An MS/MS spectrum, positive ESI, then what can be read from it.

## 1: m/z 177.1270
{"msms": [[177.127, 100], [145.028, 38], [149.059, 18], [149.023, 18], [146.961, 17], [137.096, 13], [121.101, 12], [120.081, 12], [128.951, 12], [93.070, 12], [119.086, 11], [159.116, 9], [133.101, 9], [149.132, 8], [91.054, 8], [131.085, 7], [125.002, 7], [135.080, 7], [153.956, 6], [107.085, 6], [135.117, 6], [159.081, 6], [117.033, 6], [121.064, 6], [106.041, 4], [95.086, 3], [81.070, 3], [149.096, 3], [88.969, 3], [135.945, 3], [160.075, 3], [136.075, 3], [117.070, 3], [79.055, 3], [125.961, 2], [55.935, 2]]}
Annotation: Neutral losses: H2O to 159.116, CO to 149.132, C3H6 to 135.080, C2H6O to 131.085. By mass alone: 159.116 C12H15+, 149.132 C11H17+, 149.096 C10H13O+, 137.096 C9H13O+, 135.117 C10H15+, 135.080 C9H11O+, 133.101 C10H13+, 131.085 C10H11+, 121.101 C9H13+, 121.064 C8H9O+, 120.081 C8H10N+, 119.086 C9H11+, 117.070 C9H9+, 107.085 C8H11+, 95.086 C7H11+, 91.054 C7H7+, 81.070 C6H9+, 79.055 C6H7+. No formula scored well. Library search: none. RT = 10.3 min

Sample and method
Organism or sample type: Mus musculus
Study design: Study of the effect of hyperoside (hyperin) on lipid metabolism in high-fat diet fed mice, using a multi-omics strategy including metabolomics, transcriptomics and gut flora analysis.
Treatment: high-fat diet
Project: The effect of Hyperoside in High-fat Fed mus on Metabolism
Keywords: hyperin, intestinal flora, transcriptomics, metabolomics
